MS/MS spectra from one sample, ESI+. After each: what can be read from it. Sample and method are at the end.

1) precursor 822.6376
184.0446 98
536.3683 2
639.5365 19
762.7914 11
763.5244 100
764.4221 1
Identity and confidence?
Tentative composition C48H89NO7P+. A better scan would help confirm this. tR 1297 s.

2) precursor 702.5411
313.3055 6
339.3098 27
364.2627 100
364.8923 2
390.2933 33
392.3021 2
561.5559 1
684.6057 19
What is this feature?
The ion is C39H77NO7P+. Class: Glycerophospholipids. A better scan would help confirm this. tR 1299 s.

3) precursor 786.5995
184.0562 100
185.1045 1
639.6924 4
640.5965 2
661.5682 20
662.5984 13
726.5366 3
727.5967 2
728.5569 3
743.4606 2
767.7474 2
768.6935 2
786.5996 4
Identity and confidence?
Tentative composition C44H85NO8P+. A better scan would help confirm this. tR 1302 s.

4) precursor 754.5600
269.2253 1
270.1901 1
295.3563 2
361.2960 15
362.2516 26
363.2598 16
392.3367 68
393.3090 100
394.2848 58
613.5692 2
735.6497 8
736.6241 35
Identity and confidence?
Candidate ion formulas, none certain: C46H76NO7+, score 0.65. If right, neutral C46H75NO7, [M+H]+. If C46H76NO7+: fragments: 392.3367 C21H46NO5+, 362.2516 C18H36NO6+. tR 1306 s.

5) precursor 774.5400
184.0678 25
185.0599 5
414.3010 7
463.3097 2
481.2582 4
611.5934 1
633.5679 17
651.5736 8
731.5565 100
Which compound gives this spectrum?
Tentative composition C43H78NNaO7P+. A better scan would help confirm this. Some main peaks are unassigned, so the spectrum may be mixed. tR 1308 s.

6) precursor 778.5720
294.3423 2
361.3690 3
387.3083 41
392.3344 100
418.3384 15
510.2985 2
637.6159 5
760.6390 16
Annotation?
The ion is C45H81NO7P+. A better scan would help confirm this. tR 1310 s.

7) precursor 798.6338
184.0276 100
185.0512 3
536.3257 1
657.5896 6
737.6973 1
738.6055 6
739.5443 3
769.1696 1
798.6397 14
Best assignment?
Tentative composition C46H89NO7P+. A better scan would help confirm this. tR 1313 s.

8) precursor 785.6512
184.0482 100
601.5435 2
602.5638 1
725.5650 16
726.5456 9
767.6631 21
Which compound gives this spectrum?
Tentative composition C45H90N2O6P+. tR 1314 s.

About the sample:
Source: Homo sapiens
Mass spectrometer: LTQ Velos ETD
Method: LC-MS/MS lipidomics, positive mode
Material: blood plasma
Clinical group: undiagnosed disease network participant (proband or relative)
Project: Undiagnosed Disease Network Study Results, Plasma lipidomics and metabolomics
